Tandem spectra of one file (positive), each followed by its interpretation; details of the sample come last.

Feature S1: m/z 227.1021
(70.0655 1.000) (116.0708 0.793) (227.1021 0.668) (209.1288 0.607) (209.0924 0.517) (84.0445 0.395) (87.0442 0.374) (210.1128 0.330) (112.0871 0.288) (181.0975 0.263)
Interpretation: Tentative composition C10H15N2O4+. Confidence 0.87. Retention time: 0.5 min.
Peaks:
227.1021 = C10H15N2O4+ (precursor)
209.0924 = C10H13N2O3+ (loss of H2O)
181.0975 = C9H13N2O2+ (loss of CH2O2)
116.0708 = C5H10NO2+
87.0442 = C4H7O2+
84.0445 = C4H6NO+
70.0655 = C4H8N+
Candidates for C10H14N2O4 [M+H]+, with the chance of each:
Carbidopa, CC(Cc1ccc(O)c(O)c1)(NN)C(=O)O (10%)
not listed (90%)

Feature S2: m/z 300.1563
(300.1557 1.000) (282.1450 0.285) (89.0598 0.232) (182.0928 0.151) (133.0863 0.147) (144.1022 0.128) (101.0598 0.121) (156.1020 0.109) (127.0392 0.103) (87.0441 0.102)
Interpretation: Tentative composition C13H22N3O5+. Confidence 0.77. Retention time: 0.6 min.
Peaks:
300.1557 = C13H22N3O5+ (precursor)
282.1450 = C13H20N3O4+ (loss of H2O)
182.0928 = C8H12N3O2+
156.1020 = C8H14NO2+
144.1022 = C7H14NO2+
133.0863 = C6H13O3+
127.0392 = C6H7O3+
101.0598 = C5H9O2+
89.0598 = C4H9O2+
87.0441 = C4H7O2+

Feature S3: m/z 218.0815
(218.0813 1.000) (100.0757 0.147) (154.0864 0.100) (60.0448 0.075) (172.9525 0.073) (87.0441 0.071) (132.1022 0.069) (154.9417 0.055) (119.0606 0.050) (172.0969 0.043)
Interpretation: Tentative composition C12H12NO3+. Another ion of the same compound would help confirm this. Retention time: 0.6 min.

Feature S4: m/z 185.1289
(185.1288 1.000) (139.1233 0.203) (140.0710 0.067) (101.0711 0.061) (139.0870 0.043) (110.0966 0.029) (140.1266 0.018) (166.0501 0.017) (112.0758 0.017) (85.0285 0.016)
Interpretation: Tentative composition C9H17N2O2+. Confidence 0.88. Retention time: 0.4 min.
Peaks:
185.1288 = C9H17N2O2+ (precursor)
140.0710 = C7H10NO2+ (loss of C2H7N)
139.1233 = C8H15N2+ (loss of CH2O2)
139.0870 = C7H11N2O+ (loss of C2H6O)
112.0758 = C6H10NO+ (loss of C3H7NO)
110.0966 = C7H12N+ (loss of C2H5NO2)
101.0711 = C4H9N2O+ (loss of C5H8O)
85.0285 = C4H5O2+

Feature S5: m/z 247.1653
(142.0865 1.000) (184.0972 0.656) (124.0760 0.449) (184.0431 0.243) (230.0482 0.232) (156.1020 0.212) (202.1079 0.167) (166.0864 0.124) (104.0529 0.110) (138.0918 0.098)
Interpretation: Tentative composition C11H23N2O4+. Confidence 0.78. Retention time: 0.6 min.
Peaks:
202.1079 = C9H16NO4+ (loss of C2H7N)
184.0972 = C9H14NO3+ (loss of C2H9NO)
166.0864 = C9H12NO2+ (loss of C2H11NO2)
156.1020 = C8H14NO2+ (loss of C3H9NO2)
142.0865 = C7H12NO2+
138.0918 = C8H12NO+
124.0760 = C7H10NO+

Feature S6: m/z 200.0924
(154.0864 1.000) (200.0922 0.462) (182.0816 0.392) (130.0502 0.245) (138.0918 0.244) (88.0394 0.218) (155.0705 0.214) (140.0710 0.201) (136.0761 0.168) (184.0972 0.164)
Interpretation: Tentative composition C9H14NO4+. Confidence 0.89. Retention time: 0.5 min.
Peaks:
200.0922 = C9H14NO4+ (precursor)
182.0816 = C9H12NO3+ (loss of H2O)
155.0705 = C8H11O3+ (loss of CH3NO)
154.0864 = C8H12NO2+ (loss of CH2O2)
140.0710 = C7H10NO2+ (loss of C2H4O2)
138.0918 = C8H12NO+ (loss of CH2O3)
136.0761 = C8H10NO+ (loss of CH2O2 + H2O)
130.0502 = C5H8NO3+ (loss of C4H6O)
88.0394 = C3H6NO2+

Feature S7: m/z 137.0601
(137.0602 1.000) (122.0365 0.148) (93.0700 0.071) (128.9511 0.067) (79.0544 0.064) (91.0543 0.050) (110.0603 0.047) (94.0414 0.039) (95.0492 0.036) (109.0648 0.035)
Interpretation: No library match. No confident formula. Losses from the precursor: CO to 109.0648, C2H2O to 95.0492, CO2 to 93.0700, CH2O2 to 91.0543. Small ions: 109.0648 C7H9O+, 95.0492 C6H7O+, 93.0700 C7H9+, 91.0543 C7H7+, 79.0544 C6H7+. Possible markers: 91.0543 (benzyl or tropylium). Retention time: 0.5 min.

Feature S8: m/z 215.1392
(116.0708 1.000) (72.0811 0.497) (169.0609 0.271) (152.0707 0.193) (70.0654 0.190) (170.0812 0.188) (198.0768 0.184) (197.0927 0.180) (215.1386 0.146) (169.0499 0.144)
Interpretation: C10H19N2O3+; most likely C10H18N2O3 as [M+H]+. No structure assigned. Class: Carboxylic acids and derivatives. Confidence 0.86. Retention time: 0.6 min.
Peaks:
215.1386 = C10H19N2O3+ (precursor)
170.0812 = C8H12NO3+ (loss of C2H7N)
152.0707 = C8H10NO2+ (loss of C2H9NO)
116.0708 = C5H10NO2+ (loss of C5H9NO)
72.0811 = C4H10N+
70.0654 = C4H8N+
Candidates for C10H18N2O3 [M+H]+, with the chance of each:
Valylproline, CC(C)C(N)C(=O)N1CCCC1C(=O)O (23%)
not listed (77%)

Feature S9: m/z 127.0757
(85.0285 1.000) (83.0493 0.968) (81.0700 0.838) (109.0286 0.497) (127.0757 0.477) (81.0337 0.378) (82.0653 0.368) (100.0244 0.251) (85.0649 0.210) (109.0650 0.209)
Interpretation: C7H11O2+; most likely C7H10O2 as [M+H]+. No structure assigned. Confidence 0.79. Retention time: 0.6 min.
Peaks:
127.0757 = C7H11O2+ (precursor)
109.0650 = C7H9O+ (loss of H2O)
85.0649 = C5H9O+ (loss of C2H2O)
85.0285 = C4H5O2+ (loss of C3H6)
83.0493 = C5H7O+ (loss of C2H4O)
81.0700 = C6H9+ (loss of CH2O2)
81.0337 = C5H5O+ (loss of C2H6O)

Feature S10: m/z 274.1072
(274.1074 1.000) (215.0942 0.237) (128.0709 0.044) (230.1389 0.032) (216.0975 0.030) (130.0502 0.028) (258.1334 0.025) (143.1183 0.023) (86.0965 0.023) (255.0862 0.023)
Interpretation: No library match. Candidate ion formulas, none certain: C15H16NO4+ (score 0.49, explains 51%). Small ions: 143.1183 C7H15N2O+, 130.0502 C5H8NO3+, 128.0709 C6H10NO2+, 86.0965 C5H12N+. Retention time: 0.4 min.

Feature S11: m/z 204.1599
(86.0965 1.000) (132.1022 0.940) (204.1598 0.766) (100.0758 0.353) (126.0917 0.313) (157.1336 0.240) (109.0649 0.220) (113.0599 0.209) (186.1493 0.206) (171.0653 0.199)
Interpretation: Tentative composition C10H22NO3+. Confidence 0.86. Retention time: 0.5 min.
Peaks:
204.1598 = C10H22NO3+ (precursor)
186.1493 = C10H20NO2+ (loss of H2O)
132.1022 = C6H14NO2+ (loss of C4H8O)
126.0917 = C7H12NO+ (loss of C3H10O2)
109.0649 = C7H9O+ (loss of C3H13NO2)
100.0758 = C5H10NO+
86.0965 = C5H12N+

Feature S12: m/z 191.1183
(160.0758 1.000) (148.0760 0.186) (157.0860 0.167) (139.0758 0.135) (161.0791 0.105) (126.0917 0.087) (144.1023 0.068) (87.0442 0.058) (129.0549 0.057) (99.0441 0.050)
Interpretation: [M+H]+ of C11H14N2O; best candidate, uncertain: N-Methylserotonin, CNCCc1c[nH]c2ccc(O)cc12. Class: Indoles and derivatives. Confidence 0.58. Retention time: 0.5 min.
Peaks:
160.0758 = C10H10NO+ (loss of CH5N)
148.0760 = C9H10NO+ (loss of C2H5N)
126.0917 = C7H12NO+ (loss of C4H3N)
Candidates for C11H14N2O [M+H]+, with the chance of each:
N-Methylserotonin, CNCCc1c[nH]c2ccc(O)cc12 (58%)
Norpsilocin, CNCCc1c[nH]c2cccc(O)c12 (8%)
not listed (34%)

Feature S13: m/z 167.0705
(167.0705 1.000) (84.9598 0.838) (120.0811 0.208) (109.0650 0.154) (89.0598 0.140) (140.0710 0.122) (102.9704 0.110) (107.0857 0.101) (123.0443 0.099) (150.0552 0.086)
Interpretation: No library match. No confident formula. Small ions: 123.0443 C7H7O2+, 109.0650 C7H9O+, 107.0857 C8H11+, 89.0598 C4H9O2+. Possible markers: 89.0598 (polyethylene glycol unit). Retention time: 0.7 min.

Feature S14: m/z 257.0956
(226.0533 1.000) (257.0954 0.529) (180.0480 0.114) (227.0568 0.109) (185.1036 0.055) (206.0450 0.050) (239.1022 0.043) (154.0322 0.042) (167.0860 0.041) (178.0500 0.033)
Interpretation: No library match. Candidate ion formulas, none certain: C11H17N2O3S+ (score 0.36, explains 60%). Losses from the precursor: CH5N to 226.0533. Retention time: 0.5 min.

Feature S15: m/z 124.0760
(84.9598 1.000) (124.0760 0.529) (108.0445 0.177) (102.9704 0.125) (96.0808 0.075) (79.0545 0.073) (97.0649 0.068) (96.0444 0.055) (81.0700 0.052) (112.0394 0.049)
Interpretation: Composition C7H10NO+; not identified further. Possibly formed in the source. Retention time: 0.6 min.

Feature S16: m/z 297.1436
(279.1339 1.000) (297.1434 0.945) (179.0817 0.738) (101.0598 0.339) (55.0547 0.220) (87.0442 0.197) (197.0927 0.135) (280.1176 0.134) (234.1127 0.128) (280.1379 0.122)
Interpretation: Tentative composition C14H21N2O5+. Another ion of the same compound would help confirm this. Confidence 0.55. Retention time: 0.7 min.
Peaks:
297.1434 = C14H21N2O5+ (precursor)
280.1176 = C14H18NO5+ (loss of NH3)
279.1339 = C14H19N2O4+ (loss of H2O)
234.1127 = C13H16NO3+ (loss of CH5NO2)
197.0927 = C9H13N2O3+
179.0817 = C9H11N2O2+
101.0598 = C5H9O2+
87.0442 = C4H7O2+
55.0547 = C4H7+

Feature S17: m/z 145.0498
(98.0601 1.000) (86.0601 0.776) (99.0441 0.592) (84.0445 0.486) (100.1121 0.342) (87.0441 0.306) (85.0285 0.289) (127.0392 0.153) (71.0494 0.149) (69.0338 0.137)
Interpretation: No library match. No confident formula. Losses from the precursor: H2O to 127.0392, CH2O2 to 99.0441, C2H4O2 to 85.0285, C2H2O3 to 71.0494. Small ions: 127.0392 C6H7O3+, 99.0441 C5H7O2+, 87.0441 C4H7O2+, 85.0285 C4H5O2+, 84.0445 C4H6NO+, 71.0494 C4H7O+, 69.0338 C4H5O+. Possible markers: 84.0445 (glutamate or glutamine fragment). Retention time: 0.4 min.

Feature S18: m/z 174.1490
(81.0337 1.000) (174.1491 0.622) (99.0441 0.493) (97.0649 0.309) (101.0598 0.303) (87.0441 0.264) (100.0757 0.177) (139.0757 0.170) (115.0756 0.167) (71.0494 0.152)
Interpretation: C9H20NO2+; most likely C9H19NO2 as [M+H]+. No structure assigned. Confidence 0.80. Retention time: 0.6 min.
Peaks:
174.1491 = C9H20NO2+ (precursor)
115.0756 = C6H11O2+ (loss of C3H9N)
101.0598 = C5H9O2+ (loss of C4H11N)
100.0757 = C5H10NO+ (loss of C4H10O)
97.0649 = C6H9O+ (loss of C3H11NO)
87.0441 = C4H7O2+ (loss of C5H13N)
81.0337 = C5H5O+ (loss of C4H15NO)
71.0494 = C4H7O+

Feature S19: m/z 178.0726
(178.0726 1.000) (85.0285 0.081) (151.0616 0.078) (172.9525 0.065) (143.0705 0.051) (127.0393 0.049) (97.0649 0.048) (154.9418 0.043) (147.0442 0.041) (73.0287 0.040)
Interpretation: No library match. No confident formula. Losses from the precursor: HCN to 151.0616. Small ions: 151.0616 C6H7N4O+, 97.0649 C6H9O+, 85.0285 C4H5O2+, 73.0287 C3H5O2+. Retention time: 0.4 min.

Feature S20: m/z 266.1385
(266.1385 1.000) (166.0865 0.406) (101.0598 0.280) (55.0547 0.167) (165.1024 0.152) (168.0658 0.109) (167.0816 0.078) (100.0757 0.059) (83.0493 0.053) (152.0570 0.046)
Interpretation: Tentative composition C14H20NO4+. Confidence 0.59. Retention time: 0.6 min.
Peaks:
266.1385 = C14H20NO4+ (precursor)
168.0658 = C8H10NO3+ (loss of C6H10O)
166.0865 = C9H12NO2+
101.0598 = C5H9O2+
100.0757 = C5H10NO+
83.0493 = C5H7O+
55.0547 = C4H7+

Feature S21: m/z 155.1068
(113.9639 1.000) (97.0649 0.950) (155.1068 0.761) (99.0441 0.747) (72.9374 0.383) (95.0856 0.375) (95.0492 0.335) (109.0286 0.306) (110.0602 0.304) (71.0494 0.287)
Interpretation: C9H15O2+; most likely C9H14O2 as [M+H]+. No structure assigned. Confidence 0.96. Retention time: 0.6 min.
Peaks:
155.1068 = C9H15O2+ (precursor)
99.0441 = C5H7O2+ (loss of C4H8)
97.0649 = C6H9O+ (loss of C3H6O)
95.0856 = C7H11+ (loss of C2H4O2)
95.0492 = C6H7O+ (loss of C3H8O)
71.0494 = C4H7O+ (loss of C5H8O)
Candidates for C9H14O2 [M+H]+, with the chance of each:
4-methyloct-3-ene-2,7-dione, CC(=O)C=C(C)CCC(C)=O (6%)
3-methyloct-3-ene-2,7-dione, CC(=O)CCC=C(C)C(C)=O (6%)
not listed (88%)

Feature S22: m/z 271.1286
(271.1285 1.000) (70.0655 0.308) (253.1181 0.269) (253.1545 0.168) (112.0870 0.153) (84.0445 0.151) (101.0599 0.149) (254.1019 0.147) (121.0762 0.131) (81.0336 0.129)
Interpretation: Tentative composition C12H19N2O5+. Confidence 0.84. Retention time: 0.5 min.
Peaks:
271.1285 = C12H19N2O5+ (precursor)
254.1019 = C12H16NO5+ (loss of NH3)
253.1181 = C12H17N2O4+ (loss of H2O)
121.0762 = C7H9N2+
101.0599 = C5H9O2+
84.0445 = C4H6NO+
81.0336 = C5H5O+
70.0655 = C4H8N+

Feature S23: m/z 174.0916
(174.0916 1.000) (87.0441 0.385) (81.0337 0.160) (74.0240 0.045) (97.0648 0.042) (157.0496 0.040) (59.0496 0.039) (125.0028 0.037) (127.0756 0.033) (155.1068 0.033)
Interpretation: Tentative composition C11H12NO+. This scan alone may not settle the call. Retention time: 0.6 min.

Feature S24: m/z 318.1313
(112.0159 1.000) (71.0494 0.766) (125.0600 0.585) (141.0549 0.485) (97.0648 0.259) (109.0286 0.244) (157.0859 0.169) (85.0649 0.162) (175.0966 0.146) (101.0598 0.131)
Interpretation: C15H21NNaO5+; most likely C15H21NO5 as [M+Na]+. No structure assigned. Another ion of the same compound would help confirm this. Confidence 0.79. Retention time: 0.4 min.
Peaks:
175.0966 = C8H15O4+
157.0859 = C8H13O3+
141.0549 = C7H9O3+
125.0600 = C7H9O2+
109.0286 = C6H5O2+
101.0598 = C5H9O2+
97.0648 = C6H9O+
85.0649 = C5H9O+
71.0494 = C4H7O+

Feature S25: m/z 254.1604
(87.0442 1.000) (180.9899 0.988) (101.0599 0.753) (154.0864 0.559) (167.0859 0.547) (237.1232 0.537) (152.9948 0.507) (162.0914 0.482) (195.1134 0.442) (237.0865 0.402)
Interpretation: Tentative composition C10H24NO6+. This scan alone may not settle the call. Retention time: 0.6 min.

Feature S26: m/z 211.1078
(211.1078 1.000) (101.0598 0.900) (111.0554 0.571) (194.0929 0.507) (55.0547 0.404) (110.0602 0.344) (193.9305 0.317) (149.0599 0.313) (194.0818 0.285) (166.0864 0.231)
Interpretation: Tentative composition C10H15N2O3+. Confidence 0.59. Retention time: 0.4 min.
Peaks:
211.1078 = C10H15N2O3+ (precursor)
194.0818 = C10H12NO3+ (loss of NH3)
166.0864 = C9H12NO2+ (loss of CH3NO)
149.0599 = C9H9O2+ (loss of CH6N2O)
111.0554 = C5H7N2O+
110.0602 = C6H8NO+
101.0598 = C5H9O2+
55.0547 = C4H7+

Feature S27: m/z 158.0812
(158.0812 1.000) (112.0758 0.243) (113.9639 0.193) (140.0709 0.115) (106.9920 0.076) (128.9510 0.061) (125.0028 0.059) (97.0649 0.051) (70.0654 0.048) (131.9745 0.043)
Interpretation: C7H12NO3+; most likely C7H11NO3 as [M+H]+. No structure assigned. Retention time: 0.5 min.

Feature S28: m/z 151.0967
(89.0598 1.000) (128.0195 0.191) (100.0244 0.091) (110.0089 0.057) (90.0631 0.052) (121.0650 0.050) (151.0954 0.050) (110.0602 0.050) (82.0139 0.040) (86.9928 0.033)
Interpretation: [M+H]+ of C6H14O4, probably Triethylene glycol, OCCOCCOCCO. Class: Organooxygen compounds. Confidence 0.78. Retention time: 0.4 min.
Peaks:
151.0954 = C6H15O4+ (precursor)
89.0598 = C4H9O2+ from *CCOCCO
Candidates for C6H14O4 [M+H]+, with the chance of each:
Triethylene glycol, OCCOCCOCCO (78%)
not listed (22%)

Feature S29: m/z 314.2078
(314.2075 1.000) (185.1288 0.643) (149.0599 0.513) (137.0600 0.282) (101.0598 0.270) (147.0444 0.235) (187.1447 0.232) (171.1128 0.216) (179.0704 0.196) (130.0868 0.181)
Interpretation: Tentative composition C15H28N3O4+. Another ion of the same compound would help confirm this. Confidence 0.57. Retention time: 0.6 min.
Peaks:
314.2075 = C15H28N3O4+ (precursor)
187.1447 = C9H19N2O2+
185.1288 = C9H17N2O2+
171.1128 = C8H15N2O2+
149.0599 = C9H9O2+
147.0444 = C9H7O2+
137.0600 = C8H9O2+
130.0868 = C6H12NO2+
101.0598 = C5H9O2+

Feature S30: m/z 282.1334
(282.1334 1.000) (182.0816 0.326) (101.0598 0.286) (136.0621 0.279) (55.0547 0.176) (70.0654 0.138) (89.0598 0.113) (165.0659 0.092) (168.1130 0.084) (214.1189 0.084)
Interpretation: Tentative composition C14H20NO5+. Confidence 0.55. Retention time: 0.4 min.
Peaks:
282.1334 = C14H20NO5+ (precursor)
182.0816 = C9H12NO3+
101.0598 = C5H9O2+
89.0598 = C4H9O2+
70.0654 = C4H8N+
55.0547 = C4H7+

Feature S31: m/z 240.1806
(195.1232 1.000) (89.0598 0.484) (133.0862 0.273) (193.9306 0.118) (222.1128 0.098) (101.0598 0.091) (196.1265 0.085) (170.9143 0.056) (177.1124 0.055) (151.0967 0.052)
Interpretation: [M+NH4]+ of C10H22O5; best candidate, uncertain: 3,6,9,12-Tetraoxatetradecan-1-ol, CCOCCOCCOCCOCCO. Class: Organooxygen compounds. Confidence 0.57. Retention time: 0.6 min.
Peaks:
195.1232 = C8H19O5+ (loss of C2H7N)
177.1124 = C8H17O4+ (loss of C2H9NO)
151.0967 = C6H15O4+ (loss of C4H11NO)
101.0598 = C5H9O2+
89.0598 = C4H9O2+
Candidates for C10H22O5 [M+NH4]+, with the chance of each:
3,6,9,12-Tetraoxatetradecan-1-ol, CCOCCOCCOCCOCCO (57%)
not listed (43%)

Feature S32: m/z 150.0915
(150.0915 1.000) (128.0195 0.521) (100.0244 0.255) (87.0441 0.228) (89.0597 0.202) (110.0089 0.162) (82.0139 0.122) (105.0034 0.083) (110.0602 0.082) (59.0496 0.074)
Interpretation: Tentative composition C9H12NO+. Possibly formed in the source. Some main peaks are unassigned, so the spectrum may be mixed. Retention time: 0.5 min.

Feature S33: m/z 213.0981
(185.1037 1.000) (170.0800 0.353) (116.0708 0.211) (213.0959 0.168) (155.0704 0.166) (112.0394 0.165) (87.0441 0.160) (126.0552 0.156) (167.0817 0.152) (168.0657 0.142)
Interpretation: [M+H]+ of C8H12N4O3; best candidate, uncertain: CN(C=O)c1c(N)n(C)c(=O)n(C)c1=O. Class: Diazines. Confidence 0.57. Retention time: 0.5 min.
Peaks:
185.1037 = C7H13N4O2+ (loss of CO)
170.0800 = C6H10N4O2+•
126.0552 = C6H8NO2+ (loss of C2H5N3O)
116.0708 = C5H10NO2+ (loss of C3H3N3O)
112.0394 = C5H6NO2+
87.0441 = C4H7O2+
Candidates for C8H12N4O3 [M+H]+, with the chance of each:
CN(C=O)c1c(N)n(C)c(=O)n(C)c1=O (57%)
not listed (43%)

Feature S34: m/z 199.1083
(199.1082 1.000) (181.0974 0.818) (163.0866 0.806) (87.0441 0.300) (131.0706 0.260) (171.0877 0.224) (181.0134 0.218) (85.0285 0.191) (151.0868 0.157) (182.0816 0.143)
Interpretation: C9H15N2O3+; most likely C9H14N2O3 as [M+H]+. No structure assigned. Confidence 0.87. Retention time: 0.4 min.
Peaks:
199.1082 = C9H15N2O3+ (precursor)
182.0816 = C9H12NO3+ (loss of NH3)
181.0974 = C9H13N2O2+ (loss of H2O)
163.0866 = C9H11N2O+ (loss of 2 H2O)
151.0868 = C8H11N2O+ (loss of CH4O2)
131.0706 = C6H11O3+ (loss of C3H4N2)
87.0441 = C4H7O2+
85.0285 = C4H5O2+
Candidates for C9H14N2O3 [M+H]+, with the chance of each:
2-Methyl-3-(2',3',4'-trihydroxybutyl)pyrazine, Cc1nccnc1CC(O)C(O)CO (8%)
4-(6-methylpyrazin-2-yl)butane-1,2,3-triol, Cc1cncc(CC(O)C(O)CO)n1 (4%)
not listed (88%)

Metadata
Source: Homo sapiens
MS platform: Q Exactive
Study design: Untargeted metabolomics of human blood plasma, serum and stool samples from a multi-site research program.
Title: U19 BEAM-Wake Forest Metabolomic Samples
Tags: Serum, Plasma, Fecal
MassIVE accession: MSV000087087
